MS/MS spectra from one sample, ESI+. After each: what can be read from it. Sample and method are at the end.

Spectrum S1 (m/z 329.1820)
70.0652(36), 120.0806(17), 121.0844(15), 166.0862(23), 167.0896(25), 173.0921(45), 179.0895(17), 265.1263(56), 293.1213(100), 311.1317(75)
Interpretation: Ion C14H25N4O5+, likely [M+H]+ of C14H24N4O5; structure open. (p = 0.78) The spectrum may be mixed. Eluted at 2.3 min. Energy setting: 30.
Annotated peaks: 70.0652 C4H8N+; 120.0806 C8H10N+; 166.0862 C9H12NO2+; 173.0921 C7H13N2O3+

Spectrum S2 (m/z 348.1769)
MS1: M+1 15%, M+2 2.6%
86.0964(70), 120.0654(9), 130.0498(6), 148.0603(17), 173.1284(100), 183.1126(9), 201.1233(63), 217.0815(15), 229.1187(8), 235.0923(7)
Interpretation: Ion C14H26N3O7+, likely [M+H]+ of C14H25N3O7; structure open. Likely class: Polypeptides. (p = 1.00). Eluted at 2.4 min. Energy setting: 30.
Annotated peaks: 86.0964 C5H12N+; 120.0654 C4H10NO3+; 130.0498 C5H8NO3+; 148.0603 C5H10NO4+; 173.1284 C8H17N2O2+; 183.1126 C9H15N2O2+; 201.1233 C9H17N2O3+; 217.0815 C8H13N2O5+; 229.1187 C10H17N2O4+; 235.0923 C8H15N2O6+
Ranked candidates for C14H25N3O7 [M+H]+: 17% Leu-Ser-Glu, CC(C)CC(N)C(=O)NC(CO)C(=O)NC(CCC(=O)O)C(=O)O; 83% not listed

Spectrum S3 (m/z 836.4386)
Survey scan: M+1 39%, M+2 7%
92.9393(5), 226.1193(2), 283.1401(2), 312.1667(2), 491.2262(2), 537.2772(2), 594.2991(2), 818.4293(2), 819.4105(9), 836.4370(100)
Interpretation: Tentative composition C35H58N13O11+. This spectrum alone may not be enough to confirm it. (p = 0.63). Eluted at 2.8 min. Energy setting: 30.
Annotated peaks: 226.1193 C10H16N3O3+; 283.1401 C12H19N4O4+; 312.1667 C13H22N5O4+; 594.2991 C25H40N9O8+; 819.4105 C35H55N12O11+ (NH3 lost); 836.4370 C35H58N13O11+ precursor
Ranked candidates for C35H57N13O11 [M+H]+: 22% CC(NC(=O)C1CCCN1C(=O)CN)C(=O)NCC(=O)N1CCCC1C(=O)NC(CCC(N)=O)C(=O)NCC(=O)N1CCCC1C(=O)NC(CCCN=C(N)N)C(=O)O; 78% not listed

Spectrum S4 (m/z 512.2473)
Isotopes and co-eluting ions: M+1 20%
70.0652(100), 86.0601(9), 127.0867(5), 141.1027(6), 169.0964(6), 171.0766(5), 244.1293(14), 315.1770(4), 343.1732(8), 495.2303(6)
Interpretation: Small ions: 86.0601 C4H8NO+, 70.0652 C4H8N+. Often a marker: 70.0652 (proline immonium); isomers are possible. No formula scored well. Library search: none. Eluted at 2.8 min. Energy setting: 30.

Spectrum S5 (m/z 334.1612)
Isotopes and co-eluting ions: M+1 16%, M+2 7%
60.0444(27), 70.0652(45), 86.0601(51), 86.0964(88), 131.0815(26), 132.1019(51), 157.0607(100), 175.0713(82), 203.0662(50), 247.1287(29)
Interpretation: [M+H]+ of C13H23N3O7; a weak lead is Ser-Asp-Leu, CC(C)CC(NC(=O)C(CC(=O)O)NC(=O)C(N)CO)C(=O)O or something close to it. Likely class: Polypeptides. (p = 0.51). Eluted at 3.0 min. Energy setting: 30.
Annotated peaks: 60.0444 C2H6NO+; 70.0652 C4H8N+; 86.0601 C4H8NO+; 86.0964 C5H12N+; 131.0815 C5H11N2O2+; 132.1019 C6H14NO2+; 157.0607 C6H9N2O3+; 175.0713 C6H11N2O4+; 203.0662 C7H11N2O5+; 247.1287 C10H19N2O5+ (C3H5NO2 lost)
Ranked candidates for C13H23N3O7 [M+H]+: 22% Ser-Asp-Leu, CC(C)CC(NC(=O)C(CC(=O)O)NC(=O)C(N)CO)C(=O)O; 8% Ser-Asp-Ile, CCC(C)C(NC(=O)C(CC(=O)O)NC(=O)C(N)CO)C(=O)O; 70% not listed

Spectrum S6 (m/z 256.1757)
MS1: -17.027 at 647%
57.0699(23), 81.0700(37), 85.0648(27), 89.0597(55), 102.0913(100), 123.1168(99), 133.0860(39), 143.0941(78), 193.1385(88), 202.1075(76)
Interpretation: The ion is C10H26NO6+. Likely class: Organooxygen compounds. A better scan would help confirm this. (p = 0.98). Eluted at 3.1 min. Energy setting: 30.
Annotated peaks: 57.0699 C4H9+; 81.0700 C6H9+; 85.0648 C5H9O+; 89.0597 C4H9O2+; 123.1168 C9H15+; 133.0860 C6H13O3+

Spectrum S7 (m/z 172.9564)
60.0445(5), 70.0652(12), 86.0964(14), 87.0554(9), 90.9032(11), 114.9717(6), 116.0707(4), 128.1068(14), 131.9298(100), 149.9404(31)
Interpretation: Reads as inorganic or metal-containing ion. (p = 0.80). Eluted at 2.4 min. Energy setting: 30.

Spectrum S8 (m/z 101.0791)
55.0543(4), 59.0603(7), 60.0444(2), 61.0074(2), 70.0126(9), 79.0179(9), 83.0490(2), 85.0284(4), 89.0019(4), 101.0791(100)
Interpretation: No formula scored well. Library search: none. The spectrum may be mixed. Eluted at 2.6 min. Energy setting: 30.

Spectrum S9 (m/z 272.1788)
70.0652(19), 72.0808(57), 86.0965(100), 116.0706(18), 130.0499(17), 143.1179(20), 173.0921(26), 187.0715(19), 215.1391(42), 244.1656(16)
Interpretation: Small ions: 143.1179 C7H15N2O+, 86.0965 C5H12N+, 72.0808 C4H10N+, 70.0652 C4H8N+. Often a marker: 86.0965 (leucine or isoleucine immonium), 70.0652 (proline immonium); isomers are possible. No formula scored well. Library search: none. The spectrum may be mixed. Eluted at 2.7 min. Energy setting: 30.

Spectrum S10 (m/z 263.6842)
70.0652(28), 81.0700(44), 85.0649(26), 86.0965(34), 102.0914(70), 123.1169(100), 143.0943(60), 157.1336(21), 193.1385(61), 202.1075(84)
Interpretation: No formula scored well. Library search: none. The spectrum may be mixed. Eluted at 3.2 min. Energy setting: 30.

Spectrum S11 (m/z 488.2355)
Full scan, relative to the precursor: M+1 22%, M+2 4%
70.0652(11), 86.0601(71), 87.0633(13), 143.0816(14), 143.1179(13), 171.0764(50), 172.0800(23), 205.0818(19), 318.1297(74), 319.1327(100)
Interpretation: [M+H]+ of C20H33N5O9; a weak lead is CC(C)CC(NC(=O)CN)C(=O)N1CC(O)CC1C(=O)NCC(=O)NC(CCC(=O)O)C(=O)O or something close to it. (p = 0.51). Eluted at 3.0 min. Energy setting: 30.
Annotated peaks: 70.0652 C4H8N+; 86.0601 C4H8NO+; 143.0816 C6H11N2O2+; 143.1179 C7H15N2O+; 171.0764 C7H11N2O3+; 205.0818 C7H13N2O5+; 318.1297 C12H20N3O7+
Ranked candidates for C20H33N5O9 [M+H]+: 41% CC(C)CC(NC(=O)CN)C(=O)N1CC(O)CC1C(=O)NCC(=O)NC(CCC(=O)O)C(=O)O; 4% CCC(C)C(NC(=O)CN)C(=O)N1CC(O)CC1C(=O)NCC(=O)NC(CCC(=O)O)C(=O)O (in silico); 55% not listed

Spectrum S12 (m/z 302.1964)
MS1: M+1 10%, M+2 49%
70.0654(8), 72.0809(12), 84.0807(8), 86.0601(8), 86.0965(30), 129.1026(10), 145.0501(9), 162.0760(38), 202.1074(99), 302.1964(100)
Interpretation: Tentatively CC1(C)CC(O)CC(C)(C)N1CCOC(=O)CCC(=O)O (C15H27NO5, [M+H]+). (p = 0.70). Eluted at 2.6 min. Energy setting: 30.
Annotated peaks: 70.0654 C4H8N+; 72.0809 C4H10N+; 84.0807 C5H10N+; 86.0601 C4H8NO+; 86.0965 C5H12N+; 145.0501 C6H9O4+; 162.0760 C6H12NO4+; 202.1074 C9H16NO4+; 302.1964 C15H28NO5+ precursor
Ranked candidates for C15H27NO5 [M+H]+: 70% CC1(C)CC(O)CC(C)(C)N1CCOC(=O)CCC(=O)O; 30% not listed

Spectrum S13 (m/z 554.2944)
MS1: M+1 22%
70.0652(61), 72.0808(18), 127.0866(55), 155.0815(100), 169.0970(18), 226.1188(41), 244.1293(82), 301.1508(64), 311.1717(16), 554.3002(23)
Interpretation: Ion C24H40N7O8+, likely [M+H]+ of C24H39N7O8; structure open. Likely class: Polypeptides. (p = 0.81). Eluted at 3.1 min. Energy setting: 30.
Annotated peaks: 70.0652 C4H8N+; 72.0808 C4H10N+; 127.0866 C6H11N2O+; 155.0815 C7H11N2O2+; 169.0970 C8H13N2O2+; 226.1188 C10H16N3O3+; 244.1293 C10H18N3O4+; 301.1508 C12H21N4O5+; 311.1717 C14H23N4O4+
Ranked candidates for C24H39N7O8 [M+H]+: 13% CC(NC(=O)C1CCCN1C(=O)CNC(=O)C(NC(=O)C1CCCN1C(=O)CN)C(C)C)C(=O)NCC(=O)O (in silico); 87% not listed

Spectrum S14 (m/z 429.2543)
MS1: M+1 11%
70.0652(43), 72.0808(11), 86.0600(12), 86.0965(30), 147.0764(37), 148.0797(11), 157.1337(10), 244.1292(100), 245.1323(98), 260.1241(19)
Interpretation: Ion C19H34N5O6+, likely [M+H]+ of C19H33N5O6; structure open. Likely class: Polypeptides. The selected precursor is its M+1 isotope peak. (p = 0.91). Eluted at 3.1 min. Energy setting: 30.

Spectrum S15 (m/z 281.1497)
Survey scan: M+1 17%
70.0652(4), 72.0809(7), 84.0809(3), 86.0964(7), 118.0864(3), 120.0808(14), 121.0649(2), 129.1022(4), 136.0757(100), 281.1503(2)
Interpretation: Ion C14H21N2O4+, likely [M+H]+ of C14H20N2O4; structure open. Likely class: Carboxylic acids and derivatives. (p = 0.94). Eluted at 2.9 min. Energy setting: 30.
Annotated peaks: 72.0809 C4H10N+; 86.0964 C5H12N+; 120.0808 C8H10N+; 129.1022 C6H13N2O+; 136.0757 C8H10NO+; 281.1503 C14H21N2O4+ precursor
Ranked candidates for C14H20N2O4 [M+H]+: 13% Val-Tyr, CC(C)C(N)C(=O)NC(Cc1ccc(O)cc1)C(=O)O; 9% 2-(5-aminopentanoylamino)-3-(4-hydroxyphenyl)propanoic acid, NCCCCC(=O)NC(Cc1ccc(O)cc1)C(=O)O; 6% Tyrosyl-Valine, CC(C)C(NC(=O)C(N)Cc1ccc(O)cc1)C(=O)O; 72% not listed

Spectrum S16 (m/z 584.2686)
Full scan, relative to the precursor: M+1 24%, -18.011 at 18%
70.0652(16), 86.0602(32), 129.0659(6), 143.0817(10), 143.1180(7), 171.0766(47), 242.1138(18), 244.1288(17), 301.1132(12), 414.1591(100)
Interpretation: Small ions: 171.0766 C7H11N2O3+, 143.1180 C7H15N2O+, 143.0817 C6H11N2O2+, 129.0659 C5H9N2O2+, 86.0602 C4H8NO+, 70.0652 C4H8N+. Often a marker: 70.0652 (proline immonium); isomers are possible. No formula scored well. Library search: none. Eluted at 3.1 min. Energy setting: 30.

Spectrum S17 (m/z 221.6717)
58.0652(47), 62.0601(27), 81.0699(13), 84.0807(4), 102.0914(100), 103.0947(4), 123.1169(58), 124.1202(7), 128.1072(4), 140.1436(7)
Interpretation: No formula scored well. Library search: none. The spectrum may be mixed. Eluted at 3.1 min. Energy setting: 30.

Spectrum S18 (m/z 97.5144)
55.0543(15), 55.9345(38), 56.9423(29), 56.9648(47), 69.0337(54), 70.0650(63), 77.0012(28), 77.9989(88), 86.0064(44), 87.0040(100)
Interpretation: No formula scored well. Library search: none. The spectrum may be mixed. Eluted at 2.3 min. Energy setting: 30.

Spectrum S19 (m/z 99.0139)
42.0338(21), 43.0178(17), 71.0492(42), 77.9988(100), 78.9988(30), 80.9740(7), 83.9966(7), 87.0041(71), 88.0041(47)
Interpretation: No formula scored well. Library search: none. The spectrum may be mixed. Eluted at 2.3 min. Energy setting: 30.

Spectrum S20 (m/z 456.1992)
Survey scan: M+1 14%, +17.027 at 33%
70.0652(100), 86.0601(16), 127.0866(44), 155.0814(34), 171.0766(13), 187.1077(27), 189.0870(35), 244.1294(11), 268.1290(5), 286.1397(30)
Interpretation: Small ions: 171.0766 C7H11N2O3+, 155.0814 C7H11N2O2+, 127.0866 C6H11N2O+, 86.0601 C4H8NO+, 70.0652 C4H8N+. Often a marker: 70.0652 (proline immonium); isomers are possible. Formula candidates: C21H26N7O5+ 0.41. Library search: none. Eluted at 2.9 min. Energy setting: 30.

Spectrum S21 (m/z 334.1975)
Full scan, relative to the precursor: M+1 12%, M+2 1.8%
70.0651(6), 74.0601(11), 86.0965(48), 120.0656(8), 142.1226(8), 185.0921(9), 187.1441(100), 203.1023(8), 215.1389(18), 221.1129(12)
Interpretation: [M+H]+ of C14H27N3O6; a weak lead is Thr-Thr-Ile, CCC(C)C(NC(=O)C(NC(=O)C(N)C(C)O)C(C)O)C(=O)O or something close to it. Likely class: Polypeptides. (p = 0.51). Eluted at 2.5 min. Energy setting: 30.
Annotated peaks: 70.0651 C4H8N+; 74.0601 C3H8NO+; 86.0965 C5H12N+; 120.0656 C4H10NO3+; 142.1226 C8H16NO+; 185.0921 C8H13N2O3+; 187.1441 C9H19N2O2+; 203.1023 C8H15N2O4+; 215.1389 C10H19N2O3+; 221.1129 C8H17N2O5+

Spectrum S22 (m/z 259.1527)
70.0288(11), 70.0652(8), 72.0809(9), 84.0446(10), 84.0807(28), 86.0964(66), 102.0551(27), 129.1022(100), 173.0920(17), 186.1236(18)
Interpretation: Small ions: 129.1022 C6H13N2O+, 86.0964 C5H12N+, 84.0807 C5H10N+, 84.0446 C4H6NO+, 72.0809 C4H10N+, 70.0652 C4H8N+, 70.0288 C3H4NO+. Often a marker: 86.0964 (leucine or isoleucine immonium), 84.0807 (lysine or pipecolate immonium); isomers are possible. No formula scored well. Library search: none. Eluted at 2.3 min. Energy setting: 30.

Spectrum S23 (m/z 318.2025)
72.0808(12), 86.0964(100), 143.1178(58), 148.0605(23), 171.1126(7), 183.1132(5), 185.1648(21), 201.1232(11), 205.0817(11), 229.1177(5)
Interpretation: [M+H]+ of C14H27N3O5; a weak lead is Ile-Ser-Val, CCC(C)C(N)C(=O)NC(CO)C(=O)NC(C(=O)O)C(C)C or something close to it. Likely class: Polypeptides. (p = 0.50) The spectrum may be mixed. Eluted at 2.6 min. Energy setting: 30.
Annotated peaks: 72.0808 C4H10N+; 86.0964 C5H12N+; 143.1178 C7H15N2O+; 148.0605 C5H10NO4+; 171.1126 C8H15N2O2+; 183.1132 C9H15N2O2+; 185.1648 C10H21N2O+; 201.1232 C9H17N2O3+; 205.0817 C7H13N2O5+; 229.1177 C10H17N2O4+ (C4H11NO lost)

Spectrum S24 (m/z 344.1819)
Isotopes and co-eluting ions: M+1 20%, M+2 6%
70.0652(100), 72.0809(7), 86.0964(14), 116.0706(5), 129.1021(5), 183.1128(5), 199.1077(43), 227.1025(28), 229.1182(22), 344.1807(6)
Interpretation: Likely Pro-Glu-Val, CC(C)C(NC(=O)C(CCC(=O)O)NC(=O)C1CCCN1)C(=O)O or a close isomer (C15H25N3O6, [M+H]+). (p = 0.75). Eluted at 3.0 min. Energy setting: 30.
Annotated peaks: 70.0652 C4H8N+; 72.0809 C4H10N+; 86.0964 C5H12N+; 116.0706 C5H10NO2+; 129.1021 C6H13N2O+; 183.1128 C9H15N2O2+; 199.1077 C9H15N2O3+; 227.1025 C10H15N2O4+; 229.1182 C10H17N2O4+; 344.1807 C15H26N3O6+ precursor
Ranked candidates for C15H25N3O6 [M+H]+: 75% Pro-Glu-Val, CC(C)C(NC(=O)C(CCC(=O)O)NC(=O)C1CCCN1)C(=O)O; 25% not listed

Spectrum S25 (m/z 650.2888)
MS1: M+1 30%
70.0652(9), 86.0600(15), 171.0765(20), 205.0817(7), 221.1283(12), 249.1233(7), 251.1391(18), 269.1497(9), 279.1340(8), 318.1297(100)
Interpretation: Small ions: 171.0765 C7H11N2O3+, 86.0600 C4H8NO+, 70.0652 C4H8N+. No formula scored well. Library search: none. Eluted at 3.0 min. Energy setting: 30.

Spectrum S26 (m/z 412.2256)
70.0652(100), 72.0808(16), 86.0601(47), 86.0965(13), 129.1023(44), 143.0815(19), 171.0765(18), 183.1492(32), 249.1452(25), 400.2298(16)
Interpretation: Small ions: 171.0765 C7H11N2O3+, 143.0815 C6H11N2O2+, 129.1023 C6H13N2O+, 86.0965 C5H12N+, 86.0601 C4H8NO+, 72.0808 C4H10N+, 70.0652 C4H8N+. Often a marker: 70.0652 (proline immonium); isomers are possible. No formula scored well. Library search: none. The spectrum may be mixed. Eluted at 2.9 min. Energy setting: 30.

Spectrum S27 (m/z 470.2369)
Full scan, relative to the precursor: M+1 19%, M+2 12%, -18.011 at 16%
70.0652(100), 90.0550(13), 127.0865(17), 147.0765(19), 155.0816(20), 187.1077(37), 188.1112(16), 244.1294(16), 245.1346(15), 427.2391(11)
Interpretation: Small ions: 155.0816 C7H11N2O2+, 147.0765 C5H11N2O3+, 127.0865 C6H11N2O+, 90.0550 C3H8NO2+, 70.0652 C4H8N+. Often a marker: 70.0652 (proline immonium); isomers are possible. No formula scored well. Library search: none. Eluted at 2.3 min. Energy setting: 30.

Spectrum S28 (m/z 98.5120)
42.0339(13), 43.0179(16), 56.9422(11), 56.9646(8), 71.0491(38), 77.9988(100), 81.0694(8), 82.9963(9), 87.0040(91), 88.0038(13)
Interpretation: No formula scored well. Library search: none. Eluted at 2.4 min. Energy setting: 30.

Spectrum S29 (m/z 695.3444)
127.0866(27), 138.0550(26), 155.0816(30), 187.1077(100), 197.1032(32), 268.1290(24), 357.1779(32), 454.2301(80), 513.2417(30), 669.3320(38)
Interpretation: Small ions: 155.0816 C7H11N2O2+, 138.0550 C7H8NO2+, 127.0866 C6H11N2O+. No formula scored well. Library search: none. The spectrum may be mixed. Eluted at 3.1 min. Energy setting: 30.

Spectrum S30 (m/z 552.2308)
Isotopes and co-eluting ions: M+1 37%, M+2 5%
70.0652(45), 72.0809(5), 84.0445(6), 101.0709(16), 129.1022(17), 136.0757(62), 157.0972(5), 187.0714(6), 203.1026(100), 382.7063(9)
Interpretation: [M+H]+ of C24H33N5O10; a weak lead is CC(NC(=O)C(N)CC(=O)O)C(=O)NC(Cc1ccc(O)cc1)C(=O)N1CCCC1C(=O)NC(CO)C(=O)O or something close to it. Likely class: Polypeptides. (p = 0.51). Eluted at 3.0 min. Energy setting: 30.
Annotated peaks: 70.0652 C4H8N+; 72.0809 C4H10N+; 84.0445 C4H6NO+; 101.0709 C4H9N2O+; 129.1022 C6H13N2O+; 136.0757 C8H10NO+; 157.0972 C7H13N2O2+; 187.0714 C7H11N2O4+; 203.1026 C8H15N2O4+
Ranked candidates for C24H33N5O10 [M+H]+: 24% CC(NC(=O)C(N)CC(=O)O)C(=O)NC(Cc1ccc(O)cc1)C(=O)N1CCCC1C(=O)NC(CO)C(=O)O; 3% NCC(=O)NC(CCC(=O)O)C(=O)NC(Cc1ccc(O)cc1)C(=O)N1CCCC1C(=O)NC(CO)C(=O)O (in silico); 73% not listed

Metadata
Sample origin: Lacticaseibacillus casei
Instrument: Thermo Orbitrap Exploris 120
Genotype: wild type
Dose: 1.5 mM
Material: bacterial cells
Time: 2 hours
Treatment: hydrogen peroxide oxidative stress
Method: positive ion mode, reversed phase
Medium: MRS
Dataset: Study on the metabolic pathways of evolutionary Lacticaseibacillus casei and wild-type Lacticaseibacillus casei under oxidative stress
